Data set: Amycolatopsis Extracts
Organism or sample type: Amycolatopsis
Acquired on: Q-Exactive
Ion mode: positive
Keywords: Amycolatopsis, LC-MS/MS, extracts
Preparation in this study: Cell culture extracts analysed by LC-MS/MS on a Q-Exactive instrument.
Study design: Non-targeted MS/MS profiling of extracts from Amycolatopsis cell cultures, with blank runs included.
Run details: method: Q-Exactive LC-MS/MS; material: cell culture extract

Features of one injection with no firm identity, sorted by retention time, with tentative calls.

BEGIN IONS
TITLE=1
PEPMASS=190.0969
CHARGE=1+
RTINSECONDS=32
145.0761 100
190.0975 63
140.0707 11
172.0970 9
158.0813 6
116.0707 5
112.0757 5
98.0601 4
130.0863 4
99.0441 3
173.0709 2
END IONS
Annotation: Mass differences fit CH3NO to 145.0761. Tentative formulas, best first: C10H12N3O+ 0.51. If right, neutral C10H11N3O, [M+H]+. Under C10H12N3O+: peaks explained: 145.0761 C9H9N2+, 112.0757 C6H10NO+, 98.0601 C5H8NO+.

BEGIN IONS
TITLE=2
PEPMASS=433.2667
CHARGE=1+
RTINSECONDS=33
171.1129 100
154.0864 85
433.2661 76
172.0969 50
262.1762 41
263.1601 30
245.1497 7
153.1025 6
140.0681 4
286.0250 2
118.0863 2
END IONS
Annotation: Best ion formula, uncertain: C19H37N4O7+.
Peak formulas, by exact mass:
- m/z 433.2661 precursor
- m/z 263.1601 C11H23N2O5+ (C8H14N2O2 lost)
- m/z 262.1762 C11H24N3O4+ (C8H13NO3 lost)
- m/z 245.1497 C11H21N2O4+ (C8H16N2O3 lost)
- m/z 172.0969 C8H14NO3+
- m/z 171.1129 C8H15N2O2+
- m/z 154.0864 C8H12NO2+
- m/z 153.1025 C8H13N2O+

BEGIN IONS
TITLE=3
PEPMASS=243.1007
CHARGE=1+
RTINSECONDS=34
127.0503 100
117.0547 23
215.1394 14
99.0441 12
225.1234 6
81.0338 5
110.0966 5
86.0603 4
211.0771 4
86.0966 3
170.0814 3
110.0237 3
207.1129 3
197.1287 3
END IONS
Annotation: Low-mass fragments fit 117.0547 C5H9O3+, 81.0338 C5H5O+.

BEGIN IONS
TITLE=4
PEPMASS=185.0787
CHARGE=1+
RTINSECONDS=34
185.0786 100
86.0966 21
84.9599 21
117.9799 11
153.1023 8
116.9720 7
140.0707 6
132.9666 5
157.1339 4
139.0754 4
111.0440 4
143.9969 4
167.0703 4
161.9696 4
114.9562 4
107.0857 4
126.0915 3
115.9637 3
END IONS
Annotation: Not annotated.

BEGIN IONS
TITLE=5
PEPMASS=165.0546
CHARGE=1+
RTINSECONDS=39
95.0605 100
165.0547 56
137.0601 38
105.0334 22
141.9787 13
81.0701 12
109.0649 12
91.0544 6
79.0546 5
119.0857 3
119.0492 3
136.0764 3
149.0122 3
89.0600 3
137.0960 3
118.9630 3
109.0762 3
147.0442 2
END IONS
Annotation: Ion formula C9H9O3+; adduct and structure open.

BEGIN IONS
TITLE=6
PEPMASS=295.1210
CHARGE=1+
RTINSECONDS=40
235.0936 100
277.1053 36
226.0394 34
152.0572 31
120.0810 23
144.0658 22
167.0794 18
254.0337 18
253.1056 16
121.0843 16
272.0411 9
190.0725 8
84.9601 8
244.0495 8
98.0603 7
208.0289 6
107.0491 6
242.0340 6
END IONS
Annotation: Low-mass fragments fit 120.0810 C8H10N+, 98.0603 C5H8NO+. Often a marker: 120.0810 (phenylalanine immonium); isomers are possible.

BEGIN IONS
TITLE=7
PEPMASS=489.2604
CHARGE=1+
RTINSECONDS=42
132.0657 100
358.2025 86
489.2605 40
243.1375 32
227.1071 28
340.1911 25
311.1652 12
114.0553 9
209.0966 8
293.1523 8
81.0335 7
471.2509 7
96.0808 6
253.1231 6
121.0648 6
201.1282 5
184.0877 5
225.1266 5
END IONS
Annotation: Tentative formulas, best first: C26H37N2O7+ 0.59. If right, neutral C26H36N2O7, [M+H]+. Under C26H37N2O7+: fragment formulas: 471.2509 C26H35N2O6+, 358.2025 C21H28NO4+, 340.1911 C21H26NO3+, 311.1652 C20H23O3+, 293.1523 C20H21O2+, 253.1231 C17H17O2+, 243.1375 C16H19O2+, 227.1071 C15H15O2+, 225.1266 C16H17O+, 209.0966 C15H13O+, 201.1282 C14H17O+, 132.0657 C5H10NO3+, 121.0648 C8H9O+, 114.0553 C5H8NO2+, 96.0808 C6H10N+, 81.0335 C5H5O+.

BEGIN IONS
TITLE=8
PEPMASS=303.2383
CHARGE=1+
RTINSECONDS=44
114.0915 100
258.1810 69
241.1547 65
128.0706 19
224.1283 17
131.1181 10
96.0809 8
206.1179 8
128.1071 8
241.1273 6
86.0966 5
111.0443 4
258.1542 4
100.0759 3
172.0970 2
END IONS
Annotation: Mass differences fit C2H7N to 258.1810. Low-mass fragments fit 96.0809 C6H10N+.

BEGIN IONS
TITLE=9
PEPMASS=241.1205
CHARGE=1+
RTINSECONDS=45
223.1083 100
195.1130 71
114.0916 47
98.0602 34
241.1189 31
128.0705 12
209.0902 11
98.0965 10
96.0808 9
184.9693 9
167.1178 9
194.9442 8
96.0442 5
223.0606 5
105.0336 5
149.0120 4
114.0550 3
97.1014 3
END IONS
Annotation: Low-mass fragments fit 98.0965 C6H12N+, 96.0808 C6H10N+.

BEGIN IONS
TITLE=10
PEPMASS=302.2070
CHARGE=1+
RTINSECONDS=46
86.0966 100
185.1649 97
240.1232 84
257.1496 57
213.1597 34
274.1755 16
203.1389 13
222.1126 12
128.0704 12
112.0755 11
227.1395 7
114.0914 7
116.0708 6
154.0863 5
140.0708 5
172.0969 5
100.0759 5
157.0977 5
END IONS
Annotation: C14H28N3O4+; most likely C14H27N3O4 as [M+H]+. No structure assigned. A better scan would help confirm this.
Peak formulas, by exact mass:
- m/z 274.1755 C12H24N3O4+ (C2H4 lost)
- m/z 257.1496 C12H21N2O4+ (C2H7N lost)
- m/z 227.1395 C11H19N2O3+ (C3H9NO lost)
- m/z 213.1597 C11H21N2O2+ (C3H7NO2 lost)
- m/z 203.1389 C9H19N2O3+ (C5H9NO lost)
- m/z 185.1649 C10H21N2O+ (C4H7NO3 lost)
- m/z 172.0969 C8H14NO3+ (C6H14N2O lost)
- m/z 157.0977 C7H13N2O2+ (C7H15NO2 lost)
- m/z 154.0863 C8H12NO2+ (C6H16N2O2 lost)
- m/z 140.0708 C7H10NO2+ (C7H18N2O2 lost)
- m/z 128.0704 C6H10NO2+ (C8H18N2O2 lost)
- m/z 116.0708 C5H10NO2+ (C9H18N2O2 lost)
- m/z 114.0914 C6H12NO+ (C8H16N2O3 lost)
- m/z 112.0755 C6H10NO+ (C8H18N2O3 lost)
- m/z 100.0759 C5H10NO+
- m/z 86.0966 C5H12N+
Chance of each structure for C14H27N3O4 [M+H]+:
- 0.22 Leu-Val-Ala, CC(C)CC(N)C(=O)NC(C(=O)NC(C)C(=O)O)C(C)C
- 0.12 Ile-Val-Ala, CCC(C)C(N)C(=O)NC(C(=O)NC(C)C(=O)O)C(C)C
- 0.05 Val-Ile-Ala, CCC(C)C(NC(=O)C(N)C(C)C)C(=O)NC(C)C(=O)O
- 0.61 other

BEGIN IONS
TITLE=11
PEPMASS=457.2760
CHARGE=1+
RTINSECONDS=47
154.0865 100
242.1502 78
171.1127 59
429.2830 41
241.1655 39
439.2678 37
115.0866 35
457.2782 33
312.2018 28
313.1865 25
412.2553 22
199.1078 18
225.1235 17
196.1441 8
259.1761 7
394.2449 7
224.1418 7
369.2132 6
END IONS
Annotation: Mass differences fit CO to 429.2830, CH3NO to 412.2553. Low-mass fragments fit 115.0866 C5H11N2O+. Tentative formulas, best first: C20H37N6O6+ 0.12.

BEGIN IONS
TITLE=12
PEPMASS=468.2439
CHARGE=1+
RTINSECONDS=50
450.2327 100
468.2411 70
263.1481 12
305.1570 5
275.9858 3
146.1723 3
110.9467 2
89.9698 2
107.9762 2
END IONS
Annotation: Mass differences fit H2O to 450.2327.

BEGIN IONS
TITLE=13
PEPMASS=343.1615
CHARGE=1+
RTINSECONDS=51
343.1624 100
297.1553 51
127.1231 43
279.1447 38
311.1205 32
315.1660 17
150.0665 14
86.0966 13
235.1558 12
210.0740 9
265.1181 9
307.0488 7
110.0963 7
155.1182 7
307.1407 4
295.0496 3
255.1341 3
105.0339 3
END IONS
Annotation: Mass differences fit CO to 315.1660, CH2O2 to 297.1553, CH2O2 + H2O to 279.1447. Tentative formulas, best first: C14H23N4O6+ 0.52. If right, neutral C14H22N4O6, [M+H]+. Under C14H23N4O6+: fragment formulas: 315.1660 C13H23N4O5+, 307.1407 C14H19N4O4+, 297.1553 C13H21N4O4+, 279.1447 C13H19N4O3+, 265.1181 C13H17N2O4+, 255.1341 C12H19N2O4+, 235.1558 C12H19N4O+, 155.1182 C8H15N2O+, 150.0665 C7H8N3O+, 127.1231 C7H15N2+, 110.0963 C7H12N+, 105.0339 C7H5O+, 86.0966 C5H12N+.

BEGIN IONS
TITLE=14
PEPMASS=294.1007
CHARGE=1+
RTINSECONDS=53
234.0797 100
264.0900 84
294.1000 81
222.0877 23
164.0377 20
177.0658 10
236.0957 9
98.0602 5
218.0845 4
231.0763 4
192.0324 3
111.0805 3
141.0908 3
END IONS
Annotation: Mass differences fit CH2O to 264.0900, C2H4O2 to 234.0797. Tentative formulas, best first: C14H17ClN3O2+ 0.76; C13H17N3O3P+ 0.16. If right, neutral C14H16ClN3O2, [M+H]+. Under C14H17ClN3O2+: peaks explained: 264.0900 C13H15ClN3O+, 236.0957 C12H15ClN3+, 234.0797 C12H13ClN3+, 177.0658 C9H9N2O2+, 98.0602 C5H8NO+.

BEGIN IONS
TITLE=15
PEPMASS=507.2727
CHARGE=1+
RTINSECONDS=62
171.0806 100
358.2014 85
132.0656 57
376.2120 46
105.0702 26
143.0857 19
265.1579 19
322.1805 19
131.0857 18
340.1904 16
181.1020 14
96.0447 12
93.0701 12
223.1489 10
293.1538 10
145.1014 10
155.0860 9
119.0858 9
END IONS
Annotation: C26H39N2O8+; most likely C26H38N2O8 as [M+H]+. No structure assigned. Class: Organooxygen compounds.
Peak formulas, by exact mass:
- m/z 376.2120 C21H30NO5+ (C5H9NO3 lost)
- m/z 358.2014 C21H28NO4+ (C5H11NO4 lost)
- m/z 340.1904 C21H26NO3+ (C5H13NO5 lost)
- m/z 265.1579 C19H21O+
- m/z 223.1489 C17H19+
- m/z 181.1020 C14H13+
- m/z 171.0806 C12H11O+
- m/z 155.0860 C12H11+
- m/z 145.1014 C11H13+
- m/z 143.0857 C11H11+
- m/z 132.0656 C5H10NO3+
- m/z 131.0857 C10H11+
- m/z 119.0858 C9H11+
- m/z 105.0702 C8H9+
- m/z 96.0447 C5H6NO+
- m/z 93.0701 C7H9+
Chance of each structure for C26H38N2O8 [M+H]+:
- 0.10 Macrotermycin D, CC1CNC(=O)C2C3C=CC(C)(O)C(OC4OCC(O)C(O)C4N)C=CC=CC3C=CC2C(O)C1O
- 0.06 Macrotermycin C, CC1CNC(=O)C=CC=CC(C)(O)C(OC2OCC(O)C(O)C2N)C=CC=CC=CC=CC(O)C1O
- 0.84 other
